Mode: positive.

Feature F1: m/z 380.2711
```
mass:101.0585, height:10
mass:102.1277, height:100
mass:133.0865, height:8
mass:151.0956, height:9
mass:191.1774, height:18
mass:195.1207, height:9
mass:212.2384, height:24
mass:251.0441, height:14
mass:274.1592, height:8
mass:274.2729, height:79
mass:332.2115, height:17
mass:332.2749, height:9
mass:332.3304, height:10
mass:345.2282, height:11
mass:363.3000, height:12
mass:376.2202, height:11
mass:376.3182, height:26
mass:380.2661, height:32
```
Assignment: Fragments with one fitting formula: 133.0865 C6H13O3+, 102.1277 C6H16N+. No formula scored well. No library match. RT 50 s.

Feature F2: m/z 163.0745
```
mass:50.0171, height:3
mass:51.0248, height:7
mass:53.0423, height:37
mass:55.0214, height:8
mass:60.0464, height:2
mass:76.0782, height:2
mass:77.0353, height:4
mass:77.0437, height:3
mass:105.0342, height:62, ann:C7H5O+ loss of C3H6O
mass:120.0796, height:4
mass:131.0702, height:2
mass:163.0752, height:100, ann:C10H11O2+ (precursor)
```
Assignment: Ion formula probably C10H11O2+. May be an in-source fragment. RT 57 s.

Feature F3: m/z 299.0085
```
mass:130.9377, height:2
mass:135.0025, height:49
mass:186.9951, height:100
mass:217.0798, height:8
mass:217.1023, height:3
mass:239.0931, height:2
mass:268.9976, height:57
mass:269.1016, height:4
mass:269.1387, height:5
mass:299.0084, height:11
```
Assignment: Losses from the precursor: CH2O to 268.9976. Formula candidates: C12H12ClN2OS2+ 0.11. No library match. RT 23 s.

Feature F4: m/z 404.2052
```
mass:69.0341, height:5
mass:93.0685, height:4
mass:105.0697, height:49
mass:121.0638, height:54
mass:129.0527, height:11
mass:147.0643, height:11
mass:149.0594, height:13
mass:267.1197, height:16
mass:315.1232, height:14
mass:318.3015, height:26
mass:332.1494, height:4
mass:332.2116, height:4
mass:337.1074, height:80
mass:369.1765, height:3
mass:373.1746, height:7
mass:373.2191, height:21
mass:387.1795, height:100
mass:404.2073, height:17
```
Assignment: Losses from the precursor: NH3 to 387.1795. Fragments with one fitting formula: 105.0697 C8H9+, 69.0341 C4H5O+. No formula scored well. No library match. RT 39 s.

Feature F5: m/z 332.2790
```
mass:121.1031, height:3
mass:135.1180, height:10
mass:149.0577, height:13
mass:153.1266, height:4, ann:C10H17O+ loss of C8H21NO3
mass:191.1764, height:14
mass:212.2368, height:46, ann:C14H30N+ loss of C4H8O4
mass:215.1211, height:4
mass:225.0441, height:3
mass:226.1824, height:2
mass:274.1707, height:10
mass:274.2733, height:100, ann:C16H36NO2+ loss of C2H2O2
mass:315.2582, height:2
mass:332.2755, height:4, ann:C18H38NO4+ (precursor)
```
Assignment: Ion formula probably C18H38NO4+. RT 50 s.

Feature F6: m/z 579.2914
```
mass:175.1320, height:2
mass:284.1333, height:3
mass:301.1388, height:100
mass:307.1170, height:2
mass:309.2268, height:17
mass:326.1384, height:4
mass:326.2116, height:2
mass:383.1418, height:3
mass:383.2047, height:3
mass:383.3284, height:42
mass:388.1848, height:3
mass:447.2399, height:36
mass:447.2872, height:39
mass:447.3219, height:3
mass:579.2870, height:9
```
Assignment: Formula candidates: C29H43N2O10+ 0.19. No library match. RT 28 s.

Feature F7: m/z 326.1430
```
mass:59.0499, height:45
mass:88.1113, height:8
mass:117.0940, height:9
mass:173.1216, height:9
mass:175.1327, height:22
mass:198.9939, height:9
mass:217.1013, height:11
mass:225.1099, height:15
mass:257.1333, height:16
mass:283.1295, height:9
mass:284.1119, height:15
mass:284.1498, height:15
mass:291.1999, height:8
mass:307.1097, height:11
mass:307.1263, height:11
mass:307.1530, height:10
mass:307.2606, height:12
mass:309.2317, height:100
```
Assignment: Fragments with one fitting formula: 88.1113 C5H14N+, 59.0499 C3H7O+. No formula scored well. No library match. RT 27 s.

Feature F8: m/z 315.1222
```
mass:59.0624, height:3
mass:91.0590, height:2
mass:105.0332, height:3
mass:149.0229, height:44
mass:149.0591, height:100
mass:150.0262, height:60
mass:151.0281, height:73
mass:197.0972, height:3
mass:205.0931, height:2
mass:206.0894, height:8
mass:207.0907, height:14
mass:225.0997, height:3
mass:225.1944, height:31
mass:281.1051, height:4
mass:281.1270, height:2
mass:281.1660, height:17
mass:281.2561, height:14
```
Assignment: Ion formula probably C18H19O5+. A better scan would help confirm this. Some main peaks are unassigned, so the spectrum may be mixed. RT 42 s.

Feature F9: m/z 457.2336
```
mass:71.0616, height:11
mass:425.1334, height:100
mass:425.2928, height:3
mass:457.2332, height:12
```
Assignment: Ion formula probably C25H33N2O6+. Some main peaks are unassigned, so the spectrum may be mixed. RT 32 s.

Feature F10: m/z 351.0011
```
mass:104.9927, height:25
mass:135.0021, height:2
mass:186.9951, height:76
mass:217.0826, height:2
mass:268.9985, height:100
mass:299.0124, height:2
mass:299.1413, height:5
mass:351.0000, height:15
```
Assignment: Probably not a sample metabolite as such: salt cluster ion, C8H12O8Na5+. RT 23 s.

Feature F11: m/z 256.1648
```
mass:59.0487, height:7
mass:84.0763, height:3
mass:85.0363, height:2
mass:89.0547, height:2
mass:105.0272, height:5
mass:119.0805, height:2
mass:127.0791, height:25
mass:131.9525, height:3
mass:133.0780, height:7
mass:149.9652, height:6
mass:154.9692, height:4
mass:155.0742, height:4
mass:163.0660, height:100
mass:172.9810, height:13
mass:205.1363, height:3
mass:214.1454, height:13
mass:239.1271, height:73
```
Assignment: Ion formula probably C12H22N3O3+. A better scan would help confirm this. RT 15 s.

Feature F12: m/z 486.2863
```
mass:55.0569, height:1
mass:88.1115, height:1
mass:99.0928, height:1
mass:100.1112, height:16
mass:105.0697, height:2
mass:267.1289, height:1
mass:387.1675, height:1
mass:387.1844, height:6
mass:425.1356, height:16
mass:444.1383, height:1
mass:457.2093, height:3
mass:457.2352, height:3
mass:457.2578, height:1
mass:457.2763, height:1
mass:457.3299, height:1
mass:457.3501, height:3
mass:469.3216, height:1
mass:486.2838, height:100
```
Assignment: Fragments with one fitting formula: 105.0697 C8H9+, 100.1112 C6H14N+, 88.1115 C5H14N+. No formula scored well. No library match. RT 33 s.

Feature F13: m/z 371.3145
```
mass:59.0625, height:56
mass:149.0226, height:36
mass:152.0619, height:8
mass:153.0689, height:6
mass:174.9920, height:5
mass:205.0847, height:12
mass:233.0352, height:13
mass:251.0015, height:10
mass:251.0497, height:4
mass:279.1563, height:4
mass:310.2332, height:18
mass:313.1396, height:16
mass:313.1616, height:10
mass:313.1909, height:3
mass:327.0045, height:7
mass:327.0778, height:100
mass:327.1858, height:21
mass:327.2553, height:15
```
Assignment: Ion formula probably C22H43O4+. This spectrum alone may not be enough to confirm it. Some main peaks are unassigned, so the spectrum may be mixed. RT 7 s.

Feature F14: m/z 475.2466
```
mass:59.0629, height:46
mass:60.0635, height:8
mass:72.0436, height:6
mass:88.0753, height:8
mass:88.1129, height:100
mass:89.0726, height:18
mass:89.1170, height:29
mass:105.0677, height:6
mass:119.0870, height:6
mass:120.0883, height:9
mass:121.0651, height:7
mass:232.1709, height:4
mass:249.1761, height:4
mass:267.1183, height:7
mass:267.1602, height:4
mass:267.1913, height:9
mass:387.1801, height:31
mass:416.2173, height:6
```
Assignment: Fragments with one fitting formula: 121.0651 C8H9O+, 88.0753 C4H10NO+, 72.0436 C3H6NO+. No formula scored well. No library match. RT 34 s.

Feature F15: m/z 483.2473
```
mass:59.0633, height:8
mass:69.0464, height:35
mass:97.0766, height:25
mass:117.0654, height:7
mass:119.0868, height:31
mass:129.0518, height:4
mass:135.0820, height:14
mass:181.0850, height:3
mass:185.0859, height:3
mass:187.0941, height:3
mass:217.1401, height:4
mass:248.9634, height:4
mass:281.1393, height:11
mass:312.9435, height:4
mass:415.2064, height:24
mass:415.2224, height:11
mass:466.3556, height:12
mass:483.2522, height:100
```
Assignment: Fragments with one fitting formula: 117.0654 C4H9N2O2+, 97.0766 C5H9N2+. No formula scored well. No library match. RT 36 s.

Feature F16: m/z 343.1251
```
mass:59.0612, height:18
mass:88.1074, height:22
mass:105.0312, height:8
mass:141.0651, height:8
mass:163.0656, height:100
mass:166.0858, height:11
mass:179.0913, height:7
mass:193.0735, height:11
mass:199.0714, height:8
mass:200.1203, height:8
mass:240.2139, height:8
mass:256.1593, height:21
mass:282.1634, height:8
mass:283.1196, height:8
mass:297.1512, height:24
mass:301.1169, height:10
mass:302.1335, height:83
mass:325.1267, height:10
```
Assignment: Fragments with one fitting formula: 141.0651 C6H9N2O2+, 59.0612 C2H7N2+. No formula scored well. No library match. RT 21 s.

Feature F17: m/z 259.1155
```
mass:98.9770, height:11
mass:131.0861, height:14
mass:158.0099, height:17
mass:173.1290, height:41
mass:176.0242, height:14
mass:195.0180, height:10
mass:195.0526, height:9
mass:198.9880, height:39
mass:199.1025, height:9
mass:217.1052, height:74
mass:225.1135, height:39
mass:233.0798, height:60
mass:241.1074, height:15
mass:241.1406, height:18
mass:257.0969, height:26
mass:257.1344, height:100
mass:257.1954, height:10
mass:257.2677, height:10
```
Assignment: Losses from the precursor: C2H2O to 217.1052. Fragments with one fitting formula: 131.0861 C10H11+. No formula scored well. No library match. RT 27 s.

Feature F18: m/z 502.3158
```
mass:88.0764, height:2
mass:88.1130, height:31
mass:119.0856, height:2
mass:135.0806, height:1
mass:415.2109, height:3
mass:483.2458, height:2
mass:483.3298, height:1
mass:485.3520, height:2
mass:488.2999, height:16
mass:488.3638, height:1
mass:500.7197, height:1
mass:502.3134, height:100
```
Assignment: Fragments with one fitting formula: 119.0856 C9H11+, 88.0764 C4H10NO+. No formula scored well. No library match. RT 38 s.

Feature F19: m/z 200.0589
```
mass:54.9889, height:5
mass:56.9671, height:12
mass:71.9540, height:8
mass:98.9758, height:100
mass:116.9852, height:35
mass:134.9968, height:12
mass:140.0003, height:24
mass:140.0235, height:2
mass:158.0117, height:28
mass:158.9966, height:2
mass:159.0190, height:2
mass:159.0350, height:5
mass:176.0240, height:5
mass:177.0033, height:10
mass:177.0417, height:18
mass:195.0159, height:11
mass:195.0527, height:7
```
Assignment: Probably not a sample metabolite as such: calcium adduct ion, CaC7H14NO3+. RT 5 s.

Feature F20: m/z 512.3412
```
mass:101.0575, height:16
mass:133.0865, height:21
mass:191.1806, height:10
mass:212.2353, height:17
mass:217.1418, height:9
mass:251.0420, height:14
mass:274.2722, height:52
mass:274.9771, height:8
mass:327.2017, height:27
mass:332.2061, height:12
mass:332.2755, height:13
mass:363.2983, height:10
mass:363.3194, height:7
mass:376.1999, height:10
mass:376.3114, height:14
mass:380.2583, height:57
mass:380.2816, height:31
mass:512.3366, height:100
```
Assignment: Losses from the precursor: C6H12O6 to 332.2755. Fragments with one fitting formula: 133.0865 C6H13O3+. No formula scored well. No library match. RT 51 s.

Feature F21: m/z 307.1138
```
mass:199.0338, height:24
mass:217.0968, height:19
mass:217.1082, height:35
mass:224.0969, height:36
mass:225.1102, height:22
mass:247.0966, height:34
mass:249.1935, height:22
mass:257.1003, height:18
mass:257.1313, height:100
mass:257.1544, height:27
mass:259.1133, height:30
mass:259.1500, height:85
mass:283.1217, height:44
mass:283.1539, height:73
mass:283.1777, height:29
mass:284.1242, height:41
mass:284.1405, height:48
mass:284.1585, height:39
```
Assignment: No formula scored well. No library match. RT 27 s.

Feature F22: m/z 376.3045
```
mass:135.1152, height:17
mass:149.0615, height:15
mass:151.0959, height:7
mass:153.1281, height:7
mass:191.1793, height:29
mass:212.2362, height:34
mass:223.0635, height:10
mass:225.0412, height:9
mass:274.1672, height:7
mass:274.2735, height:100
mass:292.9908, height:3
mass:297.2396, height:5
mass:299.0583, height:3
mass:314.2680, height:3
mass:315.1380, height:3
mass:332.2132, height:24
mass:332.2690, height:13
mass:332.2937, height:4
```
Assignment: Formula candidates: C20H42NO5+ 0.27. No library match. RT 50 s.

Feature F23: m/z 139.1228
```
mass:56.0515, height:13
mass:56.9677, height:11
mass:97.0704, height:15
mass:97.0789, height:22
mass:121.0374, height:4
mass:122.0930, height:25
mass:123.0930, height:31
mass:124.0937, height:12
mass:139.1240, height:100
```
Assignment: Ion C8H15N2+, likely [M+H]+ of C8H14N2; structure open. RT 59 s.

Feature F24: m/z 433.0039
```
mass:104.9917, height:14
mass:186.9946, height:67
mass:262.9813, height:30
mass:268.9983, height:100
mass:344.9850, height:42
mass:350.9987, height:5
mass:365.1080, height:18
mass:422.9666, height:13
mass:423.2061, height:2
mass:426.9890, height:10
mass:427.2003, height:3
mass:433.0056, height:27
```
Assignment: Probably not a sample metabolite as such: salt cluster ion, C10H15O10Na6+. RT 24 s.

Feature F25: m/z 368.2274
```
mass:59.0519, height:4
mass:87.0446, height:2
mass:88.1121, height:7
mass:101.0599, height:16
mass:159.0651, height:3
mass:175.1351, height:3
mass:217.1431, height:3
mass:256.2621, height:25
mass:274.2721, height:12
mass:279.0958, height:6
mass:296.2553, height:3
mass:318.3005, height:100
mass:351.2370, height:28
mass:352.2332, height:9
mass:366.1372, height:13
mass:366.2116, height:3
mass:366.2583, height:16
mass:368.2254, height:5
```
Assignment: Fragments with one fitting formula: 101.0599 C5H9O2+, 88.1121 C5H14N+. No formula scored well. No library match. RT 61 s.

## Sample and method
Organism: Mus musculus
Sample: material: lipid standards; run type: standard; method: QTOF positive mode
Study: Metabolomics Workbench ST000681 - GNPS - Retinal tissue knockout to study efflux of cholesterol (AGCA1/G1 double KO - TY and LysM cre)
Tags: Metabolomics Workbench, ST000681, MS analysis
